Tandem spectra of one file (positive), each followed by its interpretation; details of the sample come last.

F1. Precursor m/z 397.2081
Major at m/z 70.0654 [C4H8N+], 86.0965 [C5H12N+], 116.0706 [C5H10NO2+].
Minor at m/z 117.0737.
Result: Ion C18H29N4O6+, likely [M+H]+ of C18H28N4O6; structure open. Elutes at 161 s.
Ranked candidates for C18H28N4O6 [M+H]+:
CC(C)CC(NC(=O)CNC(=O)C1CCC(=O)N1)C(=O)N1CCCC1C(=O)O (in silico) 0.14
CCC(C)C(NC(=O)CNC(=O)C1CCC(=O)N1)C(=O)N1CCCC1C(=O)O (in silico) 0.06
other 0.80

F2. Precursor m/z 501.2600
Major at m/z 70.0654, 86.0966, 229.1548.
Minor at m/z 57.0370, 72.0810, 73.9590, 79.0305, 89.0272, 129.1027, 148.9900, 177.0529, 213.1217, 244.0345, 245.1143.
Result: Low-mass fragments fit 129.1027 C6H13N2O+, 86.0966 C5H12N+, 72.0810 C4H10N+, 70.0654 C4H8N+. Commonly read as 86.0966 (leucine or isoleucine immonium), 70.0654 (proline immonium), though other structures fit. Elutes at 162 s.

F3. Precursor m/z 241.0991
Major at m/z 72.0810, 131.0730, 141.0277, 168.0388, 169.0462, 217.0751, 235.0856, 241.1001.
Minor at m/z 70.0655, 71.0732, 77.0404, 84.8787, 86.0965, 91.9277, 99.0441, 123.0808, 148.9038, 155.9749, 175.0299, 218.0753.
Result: Low-mass fragments fit 123.0808 C8H11O+, 99.0441 C5H7O2+, 86.0965 C5H12N+, 72.0810 C4H10N+, 70.0655 C4H8N+. Commonly read as 86.0965 (leucine or isoleucine immonium), 70.0655 (proline immonium), though other structures fit. Elutes at 164 s.

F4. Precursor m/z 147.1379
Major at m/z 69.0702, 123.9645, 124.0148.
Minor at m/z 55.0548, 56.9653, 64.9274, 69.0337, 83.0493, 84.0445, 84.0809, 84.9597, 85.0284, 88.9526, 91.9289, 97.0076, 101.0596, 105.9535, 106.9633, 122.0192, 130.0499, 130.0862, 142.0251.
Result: Unassigned. Elutes at 168 s.

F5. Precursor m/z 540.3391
Major at m/z 70.0654 [C4H8N+], 86.0965 [C5H12N+], 183.1496 [C10H19N2O+], 211.1443 [C11H19N2O2+], 427.2556 [C20H35N4O6+].
Minor at m/z 98.0600 [C5H8NO+], 110.0710, 126.0548 [C6H8NO2+], 137.0373, 308.1968 [C16H26N3O3+], 330.2020 [C15H28N3O5+], 540.3387 [precursor].
Result: Tentatively CCC(C)C(N)C(=O)N1CCCC1C(=O)N1CCCC1C(=O)NC(CC(C)C)C(=O)NC(C(=O)O)C(C)O or a related isomer (C26H45N5O7, [M+H]+). Class: Polypeptides. Elutes at 169 s.
Ranked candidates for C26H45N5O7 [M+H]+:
CCC(C)C(N)C(=O)N1CCCC1C(=O)N1CCCC1C(=O)NC(CC(C)C)C(=O)NC(C(=O)O)C(C)O 0.28
CCC(C)C(N)C(=O)N1CCCC1C(=O)N1CCCC1C(=O)NC(C(=O)NC(C(=O)O)C(C)O)C(C)CC (in silico) 0.03
CC(C)CC(N)C(=O)N1CCCC1C(=O)N1CCCC1C(=O)NC(CC(C)C)C(=O)NC(C(=O)O)C(C)O (in silico) 0.03
other 0.66

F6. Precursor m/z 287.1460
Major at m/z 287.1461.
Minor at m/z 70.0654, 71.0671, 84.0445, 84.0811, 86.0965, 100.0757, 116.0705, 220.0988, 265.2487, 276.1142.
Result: Low-mass fragments fit 116.0705 C5H10NO2+, 100.0757 C5H10NO+, 86.0965 C5H12N+, 84.0811 C5H10N+, 84.0445 C4H6NO+, 70.0654 C4H8N+. Commonly read as 86.0965 (leucine or isoleucine immonium), 84.0811 (lysine or pipecolate immonium), 84.0445 (glutamate or glutamine fragment), though other structures fit. Elutes at 169 s.

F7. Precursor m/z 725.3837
Major at m/z 70.0654 [C4H8N+], 183.1493 [C10H19N2O+], 211.1442 [C11H19N2O2+], 212.1031 [C9H14N3O3+], 286.1757 [C13H24N3O4+], 497.2718.
Minor at m/z 86.0963 [C5H12N+], 167.0816 [C8H11N2O2+], 184.1086 [C8H14N3O2+], 189.1232 [C8H17N2O3+], 195.0764 [C9H11N2O3+], 201.1239 [C9H17N2O3+], 229.1190, 264.1329, 287.1788, 309.1545, 377.2187, 394.2453, 400.2191, 405.2162, 422.2408 [C20H32N5O5+], 498.2729.
Result: Ion formula probably C32H53N8O11+. Elutes at 174 s.

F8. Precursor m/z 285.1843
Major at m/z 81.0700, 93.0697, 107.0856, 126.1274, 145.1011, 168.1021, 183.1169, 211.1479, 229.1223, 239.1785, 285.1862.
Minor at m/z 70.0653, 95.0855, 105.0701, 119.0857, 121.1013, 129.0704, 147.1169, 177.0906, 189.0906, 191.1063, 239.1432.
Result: Losses from the precursor: CH2O2 to 239.1785, C2H6O to 239.1432, C4H8 to 229.1223. Low-mass fragments fit 147.1169 C11H15+, 145.1011 C11H13+, 129.0704 C10H9+, 126.1274 C8H16N+, 121.1013 C9H13+, 119.0857 C9H11+, 107.0856 C8H11+, 105.0701 C8H9+, 95.0855 C7H11+, 93.0697 C7H9+, 81.0700 C6H9+, 70.0653 C4H8N+. Commonly read as 70.0653 (proline immonium), though other structures fit. Elutes at 177 s.

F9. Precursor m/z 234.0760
Major at m/z 216.0658 [C12H10NO3+ loss of H2O], 234.0762 [precursor].
Minor at m/z 84.9596, 169.0109, 175.0625, 188.0714 [C11H10NO2+ loss of CH2O2], 210.9507, 215.1173, 228.9616.
Result: Ion formula probably C12H12NO4+. This spectrum alone may not be enough to confirm it. Elutes at 179 s.

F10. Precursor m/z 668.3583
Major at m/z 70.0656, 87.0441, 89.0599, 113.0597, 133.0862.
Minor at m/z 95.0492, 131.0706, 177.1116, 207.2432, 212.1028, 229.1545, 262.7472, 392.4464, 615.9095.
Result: Low-mass fragments fit 133.0862 C6H13O3+, 131.0706 C6H11O3+, 113.0597 C6H9O2+, 95.0492 C6H7O+, 89.0599 C4H9O2+, 87.0441 C4H7O2+, 70.0656 C4H8N+. Commonly read as 133.0862 (polyethylene glycol unit), 89.0599 (polyethylene glycol unit), 70.0656 (proline immonium), though other structures fit. Elutes at 180 s.

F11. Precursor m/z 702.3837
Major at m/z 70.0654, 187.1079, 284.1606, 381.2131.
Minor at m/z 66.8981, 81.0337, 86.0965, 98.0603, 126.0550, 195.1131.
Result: Low-mass fragments fit 126.0550 C6H8NO2+, 98.0603 C5H8NO+, 86.0965 C5H12N+, 70.0654 C4H8N+. Commonly read as 70.0654 (proline immonium), though other structures fit. Elutes at 181 s.

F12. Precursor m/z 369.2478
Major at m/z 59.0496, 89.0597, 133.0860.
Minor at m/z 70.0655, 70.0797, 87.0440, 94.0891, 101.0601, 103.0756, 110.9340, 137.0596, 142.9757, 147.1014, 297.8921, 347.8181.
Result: Low-mass fragments fit 147.1014 C7H15O3+, 133.0860 C6H13O3+, 103.0756 C5H11O2+, 101.0601 C5H9O2+, 89.0597 C4H9O2+, 87.0440 C4H7O2+, 70.0655 C4H8N+, 59.0496 C3H7O+. Commonly read as 133.0860 (polyethylene glycol unit), 89.0597 (polyethylene glycol unit), though other structures fit. Elutes at 184 s.

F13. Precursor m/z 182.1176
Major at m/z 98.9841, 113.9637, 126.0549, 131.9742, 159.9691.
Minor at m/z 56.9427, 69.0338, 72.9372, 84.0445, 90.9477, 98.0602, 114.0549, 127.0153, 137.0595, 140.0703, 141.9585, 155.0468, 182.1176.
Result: Composition C10H16NO2+; not identified further. Possibly formed in the source. Some main peaks are unassigned, so the spectrum may be mixed. Elutes at 188 s.

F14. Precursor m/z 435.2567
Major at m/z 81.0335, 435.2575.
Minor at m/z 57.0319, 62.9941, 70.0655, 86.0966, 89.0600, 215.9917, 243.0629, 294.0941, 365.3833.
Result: Low-mass fragments fit 89.0600 C4H9O2+, 86.0966 C5H12N+, 81.0335 C5H5O+, 70.0655 C4H8N+. Commonly read as 86.0966 (leucine or isoleucine immonium), 70.0655 (proline immonium), though other structures fit. Elutes at 190 s.

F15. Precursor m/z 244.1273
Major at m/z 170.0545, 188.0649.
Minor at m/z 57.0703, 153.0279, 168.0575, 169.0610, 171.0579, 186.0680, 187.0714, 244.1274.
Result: Losses from the precursor: C4H8 to 188.0649. Low-mass fragments fit 57.0703 C4H9+. Elutes at 191 s.

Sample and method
Organism: Homo sapiens
Acquired on: Q Exactive
Preparation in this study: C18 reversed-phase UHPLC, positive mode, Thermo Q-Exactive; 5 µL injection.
Time: 12:00
Method: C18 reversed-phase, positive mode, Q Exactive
Dataset: SEED - - part 1 Jan 2018
Keywords: SEED, Human
MassIVE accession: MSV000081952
